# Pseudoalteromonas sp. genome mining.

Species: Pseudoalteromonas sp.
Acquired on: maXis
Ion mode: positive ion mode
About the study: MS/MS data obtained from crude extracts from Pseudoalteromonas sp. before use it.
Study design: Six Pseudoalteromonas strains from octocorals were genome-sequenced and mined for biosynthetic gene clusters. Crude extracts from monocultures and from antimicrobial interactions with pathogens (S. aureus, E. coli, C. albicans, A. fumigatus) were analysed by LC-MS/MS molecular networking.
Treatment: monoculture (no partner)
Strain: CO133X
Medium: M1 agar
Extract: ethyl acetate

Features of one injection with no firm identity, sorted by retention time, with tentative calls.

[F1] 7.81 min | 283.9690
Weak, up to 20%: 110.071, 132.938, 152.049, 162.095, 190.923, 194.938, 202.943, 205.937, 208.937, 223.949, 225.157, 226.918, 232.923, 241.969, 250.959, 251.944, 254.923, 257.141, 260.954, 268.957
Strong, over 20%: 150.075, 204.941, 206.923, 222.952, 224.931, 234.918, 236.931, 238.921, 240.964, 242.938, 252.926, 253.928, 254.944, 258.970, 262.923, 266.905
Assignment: Ion formula probably C7H8N3NaO2PS2+.
Fragment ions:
254.944 C6H5N2NaO2PS2+
194.938 C4HN2NaO2PS+

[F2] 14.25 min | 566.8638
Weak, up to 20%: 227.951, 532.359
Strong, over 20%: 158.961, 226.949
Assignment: Reads as inorganic or metal-containing ion.

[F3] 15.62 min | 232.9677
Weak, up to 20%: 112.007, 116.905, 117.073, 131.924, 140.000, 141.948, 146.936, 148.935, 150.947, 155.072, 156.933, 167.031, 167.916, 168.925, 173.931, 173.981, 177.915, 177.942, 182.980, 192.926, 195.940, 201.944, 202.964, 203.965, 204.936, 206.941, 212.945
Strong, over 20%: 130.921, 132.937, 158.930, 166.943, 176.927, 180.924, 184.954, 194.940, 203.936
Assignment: Reads as inorganic or metal-containing ion.

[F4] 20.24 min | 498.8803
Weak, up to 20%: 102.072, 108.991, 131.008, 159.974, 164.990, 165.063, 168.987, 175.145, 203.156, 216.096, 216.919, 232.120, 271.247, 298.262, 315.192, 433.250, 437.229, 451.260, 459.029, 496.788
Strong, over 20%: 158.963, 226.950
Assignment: Reads as inorganic or metal-containing ion. This scan alone may not settle the call.
